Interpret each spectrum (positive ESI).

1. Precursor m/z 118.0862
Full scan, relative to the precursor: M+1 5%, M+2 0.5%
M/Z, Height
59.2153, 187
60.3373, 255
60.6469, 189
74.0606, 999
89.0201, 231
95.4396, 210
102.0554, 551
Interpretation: Ion formula C5H12NO2+; adduct and structure open. Eluted at 12.8 min. Energy setting: 35.
Annotated peaks: 74.0606 C3H8NO+ (C2H4O lost); 102.0554 C4H8NO2+ (CH4 lost)

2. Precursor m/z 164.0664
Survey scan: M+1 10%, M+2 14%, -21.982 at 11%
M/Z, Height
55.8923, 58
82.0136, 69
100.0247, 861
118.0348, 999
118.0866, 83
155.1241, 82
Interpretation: Probably not a sample metabolite as such: magnesium adduct ion, MgC6H10N3O+. Eluted at 12.1 min. Energy setting: 35.

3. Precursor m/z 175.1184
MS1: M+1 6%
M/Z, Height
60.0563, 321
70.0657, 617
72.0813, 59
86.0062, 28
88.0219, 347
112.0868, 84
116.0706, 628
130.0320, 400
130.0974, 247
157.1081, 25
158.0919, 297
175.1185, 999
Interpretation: [M+H]+ of C6H14N4O2; best candidate, uncertain: Arginine, NC(N)=NCCCC(N)C(=O)O. Eluted at 12.6 min. Energy setting: 35.
Ranked candidates for C6H14N4O2 [M+H]+: Arginine, NC(N)=NCCCC(N)C(=O)O (0.70); something else (0.30)
Annotated peaks: 70.0657 C4H8N+ (C2H7N3O2 lost); 72.0813 C4H10N+ (C2H5N3O2 lost); 112.0868 C5H10N3+ (CH5NO2 lost); 116.0706 C5H10NO2+ (CH5N3 lost); 130.0974 C5H12N3O+ (CH3NO lost); 157.1081 C6H13N4O+ (H2O lost); 158.0919 C6H12N3O2+ (NH3 lost); 175.1185 C6H15N4O2+ (precursor)

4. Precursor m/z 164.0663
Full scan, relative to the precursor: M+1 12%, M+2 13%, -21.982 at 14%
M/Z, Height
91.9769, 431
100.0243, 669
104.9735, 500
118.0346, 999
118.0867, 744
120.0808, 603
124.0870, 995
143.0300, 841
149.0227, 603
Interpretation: Probably not a sample metabolite as such: magnesium adduct ion, MgC6H10N3O+. This scan alone may not settle the call. Eluted at 12.8 min. Energy setting: 35.

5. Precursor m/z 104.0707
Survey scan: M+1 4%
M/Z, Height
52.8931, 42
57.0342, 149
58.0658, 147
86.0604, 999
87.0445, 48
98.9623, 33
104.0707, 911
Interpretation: [M+H]+ of C4H9NO2; best candidate, uncertain: 3-aminoisobutanoic acid, CC(CN)C(=O)O. Eluted at 12.7 min. Energy setting: 35.
Ranked candidates for C4H9NO2 [M+H]+: 3-aminoisobutanoic acid, CC(CN)C(=O)O (0.62); something else (0.38)
Annotated peaks: 57.0342 C3H5O+ (CH5NO lost); 58.0658 C3H8N+ (CH2O2 lost); 86.0604 C4H8NO+ (H2O lost); 87.0445 C4H7O2+ (NH3 lost); 104.0707 C4H10NO2+ (precursor)

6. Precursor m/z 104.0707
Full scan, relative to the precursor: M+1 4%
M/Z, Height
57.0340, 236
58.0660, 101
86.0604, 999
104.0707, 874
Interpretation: [M+H]+ of C4H9NO2; best candidate, uncertain: 3-aminoisobutanoic acid, CC(CN)C(=O)O. Eluted at 12.3 min. Energy setting: 35.
Ranked candidates for C4H9NO2 [M+H]+: 3-aminoisobutanoic acid, CC(CN)C(=O)O (0.62); something else (0.38)
Annotated peaks: 57.0340 C3H5O+ (CH5NO lost); 58.0660 C3H8N+ (CH2O2 lost); 86.0604 C4H8NO+ (H2O lost); 104.0707 C4H10NO2+ (precursor)

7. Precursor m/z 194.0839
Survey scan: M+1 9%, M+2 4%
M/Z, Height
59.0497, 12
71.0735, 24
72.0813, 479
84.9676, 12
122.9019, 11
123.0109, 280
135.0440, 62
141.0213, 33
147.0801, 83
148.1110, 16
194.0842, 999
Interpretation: Best ion formula, uncertain: C7H16NO3S+. Eluted at 12.9 min. Energy setting: 35.
Annotated peaks: 72.0813 C4H10N+ (C3H6O3S lost); 123.0109 C3H7O3S+ (C4H9N lost); 194.0842 C7H16NO3S+ (precursor)

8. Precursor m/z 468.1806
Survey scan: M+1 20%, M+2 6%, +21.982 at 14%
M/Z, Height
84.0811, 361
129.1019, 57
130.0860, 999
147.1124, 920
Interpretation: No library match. No formula scored well. By mass alone: 147.1124 C6H15N2O2+, 84.0811 C5H10N+. Commonly read as 84.0811 (lysine or pipecolate immonium), though other structures fit. Eluted at 12.5 min. Energy setting: 35.

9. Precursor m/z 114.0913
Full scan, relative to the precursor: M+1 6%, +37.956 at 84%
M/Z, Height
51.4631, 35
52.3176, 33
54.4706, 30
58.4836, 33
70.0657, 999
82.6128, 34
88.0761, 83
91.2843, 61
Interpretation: Ion C6H12NO+, likely [M+H]+ of C6H11NO; structure open. Eluted at 12.4 min. Energy setting: 35.
Ranked candidates for C6H13NO2 [M+H-H2O]+: 4-(2-Hydroxyethyl)morpholine, OCCN1CCOCC1 (0.16); something else (0.84)
Annotated peaks: 70.0657 C4H8N+ (C2H4O lost); 88.0761 C4H10NO+ (C2H2 lost)

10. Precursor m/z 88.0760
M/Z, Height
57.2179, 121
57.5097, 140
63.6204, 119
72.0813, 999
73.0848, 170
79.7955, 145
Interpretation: Ion formula C4H10NO+; adduct and structure open. Eluted at 12.6 min. Energy setting: 35.

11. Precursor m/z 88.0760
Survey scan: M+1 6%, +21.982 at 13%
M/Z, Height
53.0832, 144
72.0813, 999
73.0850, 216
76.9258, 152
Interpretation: Ion formula C4H10NO+; adduct and structure open. This scan alone may not settle the call. Eluted at 12.2 min. Energy setting: 35.

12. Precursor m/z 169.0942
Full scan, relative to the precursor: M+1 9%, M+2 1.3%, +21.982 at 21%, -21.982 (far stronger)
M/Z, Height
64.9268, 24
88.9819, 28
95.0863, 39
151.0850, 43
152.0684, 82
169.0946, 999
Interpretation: Best ion formula, uncertain: C6H14N2NaO2+. Eluted at 12.3 min. Energy setting: 35.
Annotated peaks: 151.0850 C6H12N2NaO+ (H2O lost); 152.0684 C6H11NNaO2+ (NH3 lost); 169.0946 C6H14N2NaO2+ (precursor)

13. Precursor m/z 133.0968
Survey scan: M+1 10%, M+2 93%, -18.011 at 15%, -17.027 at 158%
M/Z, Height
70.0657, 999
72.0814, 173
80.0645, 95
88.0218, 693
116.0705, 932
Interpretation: [M+H]+ of C5H12N2O2, probably Ornithine, NCCCC(N)C(=O)O. Eluted at 12.7 min. Energy setting: 35.
Ranked candidates for C5H12N2O2 [M+H]+: Ornithine, NCCCC(N)C(=O)O (0.79); something else (0.21)
Annotated peaks: 70.0657 C4H8N+ (CH5NO2 lost); 72.0814 C4H10N+ (CH3NO2 lost); 116.0705 C5H10NO2+ (NH3 lost)

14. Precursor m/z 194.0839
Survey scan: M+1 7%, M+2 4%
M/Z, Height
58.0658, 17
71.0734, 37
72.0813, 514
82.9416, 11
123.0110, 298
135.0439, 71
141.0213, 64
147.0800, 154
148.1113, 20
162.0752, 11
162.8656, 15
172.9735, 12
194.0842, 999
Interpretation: Best ion formula, uncertain: C7H16NO3S+. Eluted at 12.4 min. Energy setting: 35.
Annotated peaks: 72.0813 C4H10N+ (C3H6O3S lost); 123.0110 C3H7O3S+ (C4H9N lost); 194.0842 C7H16NO3S+ (precursor)

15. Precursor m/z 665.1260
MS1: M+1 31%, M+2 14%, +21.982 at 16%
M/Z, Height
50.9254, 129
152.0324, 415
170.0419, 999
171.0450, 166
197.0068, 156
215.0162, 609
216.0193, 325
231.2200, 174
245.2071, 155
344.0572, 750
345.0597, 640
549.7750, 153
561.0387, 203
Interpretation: Best ion formula, uncertain: C22H30N2NaO20+. Eluted at 12.6 min. Energy setting: 35.
Annotated peaks: 152.0324 C5H7NNaO3+; 170.0419 C5H9NNaO4+

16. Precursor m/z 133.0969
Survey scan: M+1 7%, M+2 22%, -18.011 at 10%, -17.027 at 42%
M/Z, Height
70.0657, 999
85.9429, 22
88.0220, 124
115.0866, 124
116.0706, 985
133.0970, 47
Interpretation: [M+H]+ of C5H12N2O2, probably Ornithine, NCCCC(N)C(=O)O. Eluted at 12.2 min. Energy setting: 35.
Ranked candidates for C5H12N2O2 [M+H]+: Ornithine, NCCCC(N)C(=O)O (0.83); something else (0.17)
Annotated peaks: 70.0657 C4H8N+ (CH5NO2 lost); 115.0866 C5H11N2O+ (H2O lost); 116.0706 C5H10NO2+ (NH3 lost); 133.0970 C5H13N2O2+ (precursor)

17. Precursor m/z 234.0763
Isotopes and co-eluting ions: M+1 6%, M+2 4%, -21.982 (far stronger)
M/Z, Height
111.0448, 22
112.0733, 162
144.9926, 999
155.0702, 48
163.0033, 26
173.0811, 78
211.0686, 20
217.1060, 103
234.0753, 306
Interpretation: [M+Na]+ of C7H17NO4S; best candidate, uncertain: C[N+](C)(CCO)CCCS(=O)(=O)[O-]. Eluted at 12.2 min. Energy setting: 35.
Ranked candidates for C7H17NO4S [M+Na]+: C[N+](C)(CCO)CCCS(=O)(=O)[O-] (0.59); something else (0.41)
Annotated peaks: 112.0733 C4H11NNaO+ (C3H6O3S lost); 144.9926 C3H6NaO3S+ (C4H11NO lost); 234.0753 C7H17NNaO4S+ (precursor)

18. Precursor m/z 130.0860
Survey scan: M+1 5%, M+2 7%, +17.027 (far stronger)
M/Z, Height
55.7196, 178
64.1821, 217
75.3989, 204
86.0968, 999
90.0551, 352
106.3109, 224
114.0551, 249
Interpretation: Ion formula C6H12NO2+; adduct and structure open. Eluted at 12.9 min. Energy setting: 35.
Annotated peaks: 86.0968 C5H12N+ (CO2 lost); 90.0551 C3H8NO2+ (C3H4 lost); 114.0551 C5H8NO2+ (CH4 lost)

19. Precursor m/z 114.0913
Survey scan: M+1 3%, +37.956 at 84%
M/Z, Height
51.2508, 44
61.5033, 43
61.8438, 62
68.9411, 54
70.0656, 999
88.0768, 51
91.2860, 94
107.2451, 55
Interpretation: Ion C6H12NO+, likely [M+H]+ of C6H11NO; structure open. Eluted at 12.8 min. Energy setting: 35.
Ranked candidates for C6H11NO [M+H]+: 2,4,5-trimethyl-2,5-dihydro-1,3-oxazole, CC1=NC(C)OC1C (0.26); something else (0.74)
Annotated peaks: 70.0656 C4H8N+ (C2H4O lost); 88.0768 C4H10NO+ (C2H2 lost)

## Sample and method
Sample origin: Mus musculus
Acquired on: Thermo Q Exactive Orbitrap
Run details: material: fetal brain; health: normal pregnancy (euglycemic); genotype: wild type dam; treatment: 13C-glucose infusion of dam for 3 hours; time: embryonic day 10
Dataset: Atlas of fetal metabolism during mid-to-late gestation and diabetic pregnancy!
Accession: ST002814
